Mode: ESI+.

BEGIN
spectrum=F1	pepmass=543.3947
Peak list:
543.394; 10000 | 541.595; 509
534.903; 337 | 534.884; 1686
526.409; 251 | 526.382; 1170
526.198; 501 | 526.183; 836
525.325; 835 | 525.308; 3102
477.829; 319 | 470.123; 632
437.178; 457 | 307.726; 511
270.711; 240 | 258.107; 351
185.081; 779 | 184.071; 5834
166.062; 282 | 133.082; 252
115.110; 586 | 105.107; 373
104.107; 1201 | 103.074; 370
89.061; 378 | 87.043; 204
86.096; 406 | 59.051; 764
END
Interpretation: Fragments with one fitting formula: 104.107 C5H14NO+, 86.096 C5H12N+. Observed at 1.1 min.

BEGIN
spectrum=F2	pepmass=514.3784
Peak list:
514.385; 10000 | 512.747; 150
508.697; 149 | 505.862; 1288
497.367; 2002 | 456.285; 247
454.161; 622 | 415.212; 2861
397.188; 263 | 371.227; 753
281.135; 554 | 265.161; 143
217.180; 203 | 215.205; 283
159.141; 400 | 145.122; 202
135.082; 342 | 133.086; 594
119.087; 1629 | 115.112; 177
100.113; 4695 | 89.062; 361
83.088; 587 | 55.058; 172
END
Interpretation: Fragments with one fitting formula: 135.082 C9H11O+, 119.087 C9H11+, 100.113 C6H14N+. Observed at 0.9 min.

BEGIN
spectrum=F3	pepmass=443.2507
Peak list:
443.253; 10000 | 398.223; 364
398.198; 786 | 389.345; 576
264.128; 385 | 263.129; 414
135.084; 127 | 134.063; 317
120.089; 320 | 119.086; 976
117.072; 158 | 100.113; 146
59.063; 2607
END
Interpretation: Precursor loses C2H7N to 398.198. Fragments with one fitting formula: 119.086 C9H11+, 100.113 C6H14N+. Observed at 1.0 min.

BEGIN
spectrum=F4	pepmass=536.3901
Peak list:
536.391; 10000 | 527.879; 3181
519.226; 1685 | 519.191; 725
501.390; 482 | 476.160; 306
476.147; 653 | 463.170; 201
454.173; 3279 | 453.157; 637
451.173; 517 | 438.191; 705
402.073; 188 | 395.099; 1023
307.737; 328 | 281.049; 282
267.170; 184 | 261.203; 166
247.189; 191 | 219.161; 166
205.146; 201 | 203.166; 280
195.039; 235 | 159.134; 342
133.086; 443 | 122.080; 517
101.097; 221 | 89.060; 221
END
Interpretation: Fragments with one fitting formula: 101.097 C6H13O+, 89.060 C4H9O2+. Observed at 0.9 min.

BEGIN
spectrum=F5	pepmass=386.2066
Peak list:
386.210; 1229 C19H33NO5P+ (precursor) | 369.183; 10000 C19H30O5P+ (NH3 lost)
313.120; 9316 C15H22O5P+ (C4H11N lost) | 257.055; 890
175.016; 452 C6H8O4P+ | 83.050; 1064 C5H7O+
END
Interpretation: Tentative composition C19H33NO5P+. (p = 0.57). Observed at 0.8 min.

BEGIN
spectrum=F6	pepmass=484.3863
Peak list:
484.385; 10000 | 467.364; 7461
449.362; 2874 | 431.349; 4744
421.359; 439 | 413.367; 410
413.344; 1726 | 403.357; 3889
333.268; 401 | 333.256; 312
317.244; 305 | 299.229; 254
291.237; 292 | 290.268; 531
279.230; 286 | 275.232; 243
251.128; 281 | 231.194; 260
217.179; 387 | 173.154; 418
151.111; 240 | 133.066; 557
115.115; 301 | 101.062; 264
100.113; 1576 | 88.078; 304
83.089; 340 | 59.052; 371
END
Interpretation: Precursor loses NH3 to 467.364. Fragments with one fitting formula: 100.113 C6H14N+. Observed at 1.0 min.

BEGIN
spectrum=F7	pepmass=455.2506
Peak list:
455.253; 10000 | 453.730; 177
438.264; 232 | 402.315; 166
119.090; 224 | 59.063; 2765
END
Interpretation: Tentative composition C26H35N2O5+. Another ion of the same compound would help confirm this. Observed at 0.9 min.

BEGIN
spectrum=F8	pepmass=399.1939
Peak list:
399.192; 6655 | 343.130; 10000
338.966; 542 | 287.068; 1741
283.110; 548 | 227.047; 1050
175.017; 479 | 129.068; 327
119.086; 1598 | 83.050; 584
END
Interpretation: Fragments with one fitting formula: 119.086 C9H11+, 83.050 C5H7O+. Observed at 1.0 min.

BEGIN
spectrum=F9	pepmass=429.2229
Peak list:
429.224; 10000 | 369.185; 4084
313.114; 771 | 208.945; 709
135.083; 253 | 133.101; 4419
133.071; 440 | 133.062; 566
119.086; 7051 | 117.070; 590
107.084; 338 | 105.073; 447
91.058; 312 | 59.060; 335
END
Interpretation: Fragments with one fitting formula: 133.101 C10H13+, 119.086 C9H11+, 117.070 C9H9+. Observed at 0.8 min.

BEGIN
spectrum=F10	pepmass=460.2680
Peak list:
460.268; 10000 C26H38NO6+ (precursor) | 415.210; 7363 C24H31O6+ (C2H7N lost)
397.202; 238 | 281.138; 834 C15H21O5+
135.080; 1425 C9H11O+ | 119.086; 5254 C9H11+
END
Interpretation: Tentative composition C26H38NO6+. (p = 0.59). Observed at 0.6 min.

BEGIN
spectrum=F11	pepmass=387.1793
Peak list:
387.182; 9976 C22H27O6+ (precursor) | 369.170; 412 C22H25O5+ (H2O lost)
289.141; 547 | 289.082; 729
289.060; 364 | 281.107; 718
267.130; 788 | 136.940; 752
121.065; 977 C8H9O+ | 105.071; 10000 C8H9+
79.057; 428
END
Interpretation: C22H27O6+; most likely C22H26O6 as [M+H]+. No structure assigned. A better scan would help confirm this. (p = 0.86). Observed at 0.5 min.
Structure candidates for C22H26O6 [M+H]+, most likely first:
Cc1ccc(C2OC3COC(c4ccc(C)cc4)OC3C(C(O)CO)O2)cc1: 46%
Cc1ccc(C2OCC(C3OC(c4ccc(C)cc4)OC3C(O)CO)O2)cc1: 5%
Cc1ccc(C2OCC(C(O)C(O)C3COC(c4ccc(C)cc4)O3)O2)cc1: 3%
something else: 46%

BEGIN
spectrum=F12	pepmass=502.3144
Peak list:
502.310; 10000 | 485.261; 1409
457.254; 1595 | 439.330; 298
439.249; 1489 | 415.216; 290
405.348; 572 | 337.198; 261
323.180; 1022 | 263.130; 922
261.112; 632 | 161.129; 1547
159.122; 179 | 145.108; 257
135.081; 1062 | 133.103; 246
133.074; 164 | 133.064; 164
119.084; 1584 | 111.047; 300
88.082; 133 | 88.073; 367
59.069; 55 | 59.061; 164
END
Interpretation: Fragments with one fitting formula: 145.108 C5H13N4O+, 133.103 C10H13+, 59.061 C2H7N2+. Observed at 1.1 min.

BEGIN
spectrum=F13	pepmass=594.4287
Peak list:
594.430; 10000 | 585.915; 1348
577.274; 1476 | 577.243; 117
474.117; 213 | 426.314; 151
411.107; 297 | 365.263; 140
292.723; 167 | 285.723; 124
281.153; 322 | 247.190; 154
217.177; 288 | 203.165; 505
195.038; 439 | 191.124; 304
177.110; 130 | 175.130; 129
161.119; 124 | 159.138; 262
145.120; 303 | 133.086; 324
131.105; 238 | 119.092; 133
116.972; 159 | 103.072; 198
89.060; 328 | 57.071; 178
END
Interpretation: Fragments with one fitting formula: 89.060 C4H9O2+. Observed at 1.0 min.

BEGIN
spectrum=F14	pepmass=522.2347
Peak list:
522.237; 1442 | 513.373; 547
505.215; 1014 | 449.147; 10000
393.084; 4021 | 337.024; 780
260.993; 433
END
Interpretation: Precursor loses NH3 to 505.215. Tentative formulas, best first: C23H40NO10S+, score 0.36. Observed at 1.0 min.

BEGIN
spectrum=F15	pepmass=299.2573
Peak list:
299.257; 10000 C18H35O3+ (precursor) | 281.249; 9819 C18H33O2+ (H2O lost)
263.237; 4038 C18H31O+ (2 H2O lost) | 253.255; 1400
245.222; 1102 | 243.061; 1783
193.160; 1223 | 187.006; 4485
181.158; 1184 C12H21O+ | 178.981; 942
139.112; 415 C9H15O+ | 130.938; 2142
123.120; 1074 | 97.097; 347
96.948; 866 | 95.084; 343
83.089; 1122 | 81.066; 317
79.057; 313 | 69.069; 1024 C5H9+
57.073; 1528 | 55.057; 587
END
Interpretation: C18H35O3+; most likely C18H34O3 as [M+H]+. No structure assigned. A better scan would help confirm this. (p = 0.75). Observed at 1.1 min.
Structure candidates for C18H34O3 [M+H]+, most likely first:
10-Oxooctadecanoic acid, CCCCCCCCC(=O)CCCCCCCCC(=O)O: 10%
12-Oxooctadecanoic acid, CCCCCCC(=O)CCCCCCCCCCC(=O)O: 6%
4-Oxooctadecanoic acid, CCCCCCCCCCCCCCC(=O)CCC(=O)O: 3%
something else: 81%

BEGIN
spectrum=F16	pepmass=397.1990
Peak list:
397.202; 10000 C24H29O5+ (precursor) | 380.214; 114
337.208; 181 | 263.128; 2390 C15H19O4+
217.121; 156 | 207.102; 2297 C12H15O3+
199.112; 580 C14H15O+ | 175.114; 116
173.097; 177 C12H13O+ | 171.118; 395 C13H15+
161.095; 324 | 157.103; 259 C12H13+
156.096; 195 | 149.098; 434
145.100; 404 | 135.081; 2998 C9H11O+
133.101; 204 C10H13+ | 133.065; 1279 C9H9O+
129.056; 264 C6H9O3+ | 119.086; 2091 C9H11+
113.059; 135 C6H9O2+ | 111.045; 182 C6H7O2+
107.087; 1097 C8H11+ | 105.072; 164
101.022; 306 | 95.050; 234 C6H7O+
91.055; 182 C7H7+ | 83.050; 134 C5H7O+
END
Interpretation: Tentative composition C24H29O5+. (p = 0.58). Observed at 1.1 min.
Structure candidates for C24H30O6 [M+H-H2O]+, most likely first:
Dimethyldibenzylidene sorbitol, Cc1ccc(C2OC3COC(c4ccc(C)c(C)c4)OC3C(C(O)CO)O2)cc1C: 10%
Cc1cc(C)cc(C2OC3COC(c4cc(C)cc(C)c4)OC3C(C(O)CO)O2)c1: 3%
something else: 87%

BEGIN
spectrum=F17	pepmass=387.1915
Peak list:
387.194; 9219 C21H27N2O5+ (precursor) | 370.187; 6841 C21H26N2O4+•
331.130; 10000 C17H19N2O5+ (C4H8 lost) | 314.125; 5210 C17H18N2O4+•
313.119; 2036 C17H17N2O4+ (C4H10O lost) | 275.068; 1273 C13H11N2O5+
258.059; 539 | 257.058; 444 C13H9N2O4+
231.078; 441 C12H11N2O3+ | 228.051; 521
175.015; 3452 | 83.052; 522
END
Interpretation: Tentative composition C21H27N2O5+. A better scan would help confirm this. (p = 0.70). Observed at 0.8 min.

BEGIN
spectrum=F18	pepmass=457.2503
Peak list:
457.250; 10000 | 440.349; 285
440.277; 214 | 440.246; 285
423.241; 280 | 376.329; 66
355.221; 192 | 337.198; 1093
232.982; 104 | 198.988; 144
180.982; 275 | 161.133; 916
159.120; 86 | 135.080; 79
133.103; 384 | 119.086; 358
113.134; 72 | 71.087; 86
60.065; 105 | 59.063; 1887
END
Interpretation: Fragments with one fitting formula: 161.133 C12H17+, 119.086 C9H11+. Observed at 0.9 min.

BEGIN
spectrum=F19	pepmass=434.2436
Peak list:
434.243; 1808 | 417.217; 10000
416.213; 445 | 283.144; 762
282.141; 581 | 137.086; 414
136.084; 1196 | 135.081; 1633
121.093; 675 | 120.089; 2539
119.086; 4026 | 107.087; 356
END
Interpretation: Fragments with one fitting formula: 119.086 C9H11+. Tentative formulas, best first: C26H32N3O3+, score 0.24. Observed at 0.6 min.

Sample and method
Organism or sample type: Homo sapiens
Time: baseline
Method: positive mode
Clinical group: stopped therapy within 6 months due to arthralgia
Material: serum
Treatment: before aromatase inhibitor therapy
Dataset: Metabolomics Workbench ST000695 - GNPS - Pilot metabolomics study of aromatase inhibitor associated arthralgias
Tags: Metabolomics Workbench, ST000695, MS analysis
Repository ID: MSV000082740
